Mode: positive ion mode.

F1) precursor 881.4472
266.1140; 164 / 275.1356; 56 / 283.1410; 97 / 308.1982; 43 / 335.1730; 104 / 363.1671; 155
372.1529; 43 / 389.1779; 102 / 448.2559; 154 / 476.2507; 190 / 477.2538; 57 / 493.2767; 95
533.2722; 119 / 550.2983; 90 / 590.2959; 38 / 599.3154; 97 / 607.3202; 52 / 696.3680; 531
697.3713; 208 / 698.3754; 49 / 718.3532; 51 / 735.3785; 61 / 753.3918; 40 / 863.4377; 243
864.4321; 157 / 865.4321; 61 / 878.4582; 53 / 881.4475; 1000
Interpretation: Losses from the precursor: H2O to 863.4377. No confident formula. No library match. Retention 2.9 min.

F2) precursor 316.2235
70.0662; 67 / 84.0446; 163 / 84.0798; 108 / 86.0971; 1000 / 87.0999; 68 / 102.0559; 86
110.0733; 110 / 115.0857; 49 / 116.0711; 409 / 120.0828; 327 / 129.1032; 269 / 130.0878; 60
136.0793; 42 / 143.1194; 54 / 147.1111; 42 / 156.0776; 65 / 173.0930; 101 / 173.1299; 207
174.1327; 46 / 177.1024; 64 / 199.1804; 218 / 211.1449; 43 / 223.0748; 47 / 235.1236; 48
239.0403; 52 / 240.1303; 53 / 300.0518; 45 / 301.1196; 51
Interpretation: Likely formula C15H29N3O4 ([M+H]+, ion C15H30N3O4+). A better scan would help confirm this. Estimated probability 0.92. Retention 2.8 min.
Peak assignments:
- 211.1449: C11H19N2O2+ loss of C4H11NO2
- 199.1804: C11H23N2O+ loss of C4H7NO3
- 173.1299: C8H17N2O2+ loss of C7H13NO2
- 173.0930: C7H13N2O3+ loss of C8H17NO
- 156.0776: C6H10N3O2+ loss of C9H20O2
- 129.1032: C6H13N2O+ loss of C9H17NO3
- 116.0711: C5H10NO2+
- 102.0559: C4H8NO2+
- 86.0971: C5H12N+
- 84.0446: C4H6NO+
- 70.0662: C4H8N+

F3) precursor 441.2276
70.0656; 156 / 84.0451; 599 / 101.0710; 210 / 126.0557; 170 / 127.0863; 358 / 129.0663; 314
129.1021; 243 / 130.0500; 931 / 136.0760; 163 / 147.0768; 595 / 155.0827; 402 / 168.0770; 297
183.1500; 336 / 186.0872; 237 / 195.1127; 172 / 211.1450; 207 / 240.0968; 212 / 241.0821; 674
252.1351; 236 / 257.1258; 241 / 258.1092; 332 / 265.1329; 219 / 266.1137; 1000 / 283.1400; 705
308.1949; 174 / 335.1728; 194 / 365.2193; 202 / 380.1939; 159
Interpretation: By mass alone: 168.0770 C7H10N3O2+, 147.0768 C5H11N2O3+, 136.0760 C8H10NO+, 130.0500 C5H8NO3+, 129.0663 C5H9N2O2+, 126.0557 C6H8NO2+, 101.0710 C4H9N2O+, 84.0451 C4H6NO+, 70.0656 C4H8N+. Often a marker: 136.0760 (tyrosine immonium), 84.0451 (glutamate or glutamine fragment), 70.0656 (proline immonium); isomers are possible. No confident formula. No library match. Retention 2.9 min.

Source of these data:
Organism: Homo sapiens
MS platform: maXis
Material: saliva
Treatment: before tooth brushing
Extract: methanol
Time: time point 1
Dataset: SEED - Saliva Metabolomics
